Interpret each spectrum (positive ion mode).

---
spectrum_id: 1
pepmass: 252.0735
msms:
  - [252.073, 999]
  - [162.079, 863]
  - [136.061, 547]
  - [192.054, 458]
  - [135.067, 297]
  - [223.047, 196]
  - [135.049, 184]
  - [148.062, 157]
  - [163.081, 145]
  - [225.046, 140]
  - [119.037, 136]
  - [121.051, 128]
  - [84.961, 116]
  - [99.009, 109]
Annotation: Peaks explained: 223.047 C8H7N4O4+, 162.079 C7H8N5+, 135.067 C6H7N4+. Best ion formula, uncertain: C9H10N5O4+. It comes off at 0.8 min.

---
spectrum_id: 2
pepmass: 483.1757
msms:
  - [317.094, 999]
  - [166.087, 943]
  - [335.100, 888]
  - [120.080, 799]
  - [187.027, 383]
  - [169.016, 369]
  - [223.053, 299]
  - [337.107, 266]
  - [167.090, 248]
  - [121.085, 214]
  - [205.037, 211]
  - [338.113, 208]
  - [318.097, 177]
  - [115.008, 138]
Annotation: By mass alone: 120.080 C8H10N+. Commonly read as 120.080 (phenylalanine immonium), though other structures fit. No confident formula. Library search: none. It comes off at 1.0 min.

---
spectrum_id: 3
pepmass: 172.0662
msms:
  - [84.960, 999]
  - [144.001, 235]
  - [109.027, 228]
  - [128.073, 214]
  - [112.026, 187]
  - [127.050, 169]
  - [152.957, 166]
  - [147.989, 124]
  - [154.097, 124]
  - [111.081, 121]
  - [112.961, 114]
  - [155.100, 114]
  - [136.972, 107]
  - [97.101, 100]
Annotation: By mass alone: 111.081 C7H11O+, 97.101 C7H13+. No confident formula. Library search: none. It comes off at 1.0 min.

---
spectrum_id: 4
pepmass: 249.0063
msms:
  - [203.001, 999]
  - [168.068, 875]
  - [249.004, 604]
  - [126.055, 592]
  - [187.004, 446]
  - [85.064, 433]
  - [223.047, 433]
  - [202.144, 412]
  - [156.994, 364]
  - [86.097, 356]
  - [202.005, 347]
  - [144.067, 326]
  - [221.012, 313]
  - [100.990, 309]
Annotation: Neutral losses: CO to 221.012, CH2O2 to 203.001. No confident formula. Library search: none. It comes off at 0.9 min.

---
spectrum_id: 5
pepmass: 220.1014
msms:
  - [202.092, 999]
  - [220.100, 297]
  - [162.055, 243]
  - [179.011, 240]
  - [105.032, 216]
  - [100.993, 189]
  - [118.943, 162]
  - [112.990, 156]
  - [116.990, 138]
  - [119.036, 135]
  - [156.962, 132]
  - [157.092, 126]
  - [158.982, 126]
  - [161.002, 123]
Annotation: Neutral losses: H2O to 202.092. No confident formula. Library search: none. It comes off at 1.8 min.

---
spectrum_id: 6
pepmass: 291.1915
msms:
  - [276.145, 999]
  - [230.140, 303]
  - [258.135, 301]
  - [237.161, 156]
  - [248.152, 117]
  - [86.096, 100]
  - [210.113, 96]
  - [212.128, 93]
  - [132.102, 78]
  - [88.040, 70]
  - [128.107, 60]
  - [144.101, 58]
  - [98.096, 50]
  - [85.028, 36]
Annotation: By mass alone: 132.102 C6H14NO2+, 88.040 C3H6NO2+, 86.096 C5H12N+. No confident formula. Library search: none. It comes off at 0.7 min.

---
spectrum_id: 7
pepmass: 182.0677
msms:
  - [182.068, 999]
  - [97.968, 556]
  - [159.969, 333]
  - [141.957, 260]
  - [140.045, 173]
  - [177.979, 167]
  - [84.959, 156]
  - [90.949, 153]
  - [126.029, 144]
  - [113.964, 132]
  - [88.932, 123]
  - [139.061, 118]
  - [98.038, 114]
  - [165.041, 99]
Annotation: Neutral losses: NH3 to 165.041, HNCO to 139.061. Best ion formula, uncertain: C6H8N5O2+. The call may need more than this one scan. Some main peaks are unassigned, so the spectrum may be mixed. It comes off at 1.1 min.

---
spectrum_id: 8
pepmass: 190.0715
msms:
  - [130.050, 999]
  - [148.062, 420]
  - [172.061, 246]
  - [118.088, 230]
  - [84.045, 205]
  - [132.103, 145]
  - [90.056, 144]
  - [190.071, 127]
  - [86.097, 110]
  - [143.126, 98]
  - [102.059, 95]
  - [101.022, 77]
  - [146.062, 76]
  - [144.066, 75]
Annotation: Neutral losses: H2O to 172.061, C2H2O to 148.062, C2H4O2 to 130.050. Fragments: 172.061 C7H10NO4+, 144.066 C6H10NO3+, 130.050 C5H8NO3+, 90.056 C3H8NO2+, 84.045 C4H6NO+. Likely formula C7H11NO5 ([M+H]+, ion C7H12NO5+). Class: Carboxylic acids and derivatives. Estimated probability 0.83. It comes off at 0.5 min.
Ranked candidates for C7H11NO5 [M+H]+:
35% N-acetyl-dl-glutamic acid, CC(=O)NC(CCC(=O)O)C(=O)O
65% not listed

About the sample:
Species: Homo sapiens
Acquired on: maXis
Material: stool
Extract: ethanol extraction
Clinical group: rotavirus vaccine non-responder
Recent antibiotic use: <1 month
Project: CMI - UVA Fecal Metabolomics 10.11.2018
Accession: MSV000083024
